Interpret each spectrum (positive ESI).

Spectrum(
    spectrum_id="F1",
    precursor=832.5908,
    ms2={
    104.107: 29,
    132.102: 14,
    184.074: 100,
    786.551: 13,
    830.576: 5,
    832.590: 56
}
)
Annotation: Losses from the precursor: C2H6O to 786.551. Fragments with one fitting formula: 132.102 C6H14NO2+, 104.107 C5H14NO+. Possible markers: 104.107 (choline). Retention time: 1177 s.

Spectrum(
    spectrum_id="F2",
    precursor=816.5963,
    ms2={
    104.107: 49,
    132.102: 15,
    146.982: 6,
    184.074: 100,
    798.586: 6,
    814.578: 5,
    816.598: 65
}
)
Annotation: Fragments with one fitting formula: 132.102 C6H14NO2+, 104.107 C5H14NO+. Possible markers: 104.107 (choline). Retention time: 1181 s.

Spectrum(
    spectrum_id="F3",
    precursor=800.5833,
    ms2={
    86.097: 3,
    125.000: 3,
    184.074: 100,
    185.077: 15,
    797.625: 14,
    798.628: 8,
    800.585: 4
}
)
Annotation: Probably PC 36:3;O, C44H82NO9P, as [M+H]+. This scan alone may not settle the call. Estimated probability 0.72. Retention time: 1182 s.

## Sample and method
Sample origin: Orbicella faveolata
Mass spectrometer: impact II
Preparation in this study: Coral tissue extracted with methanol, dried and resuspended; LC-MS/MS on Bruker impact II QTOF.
Sample metadata: health: healthy (SCTLD absent); treatment: amoxicillin and epoxy; material: coral tissue extract; time: Fall; setting: ECA
Study: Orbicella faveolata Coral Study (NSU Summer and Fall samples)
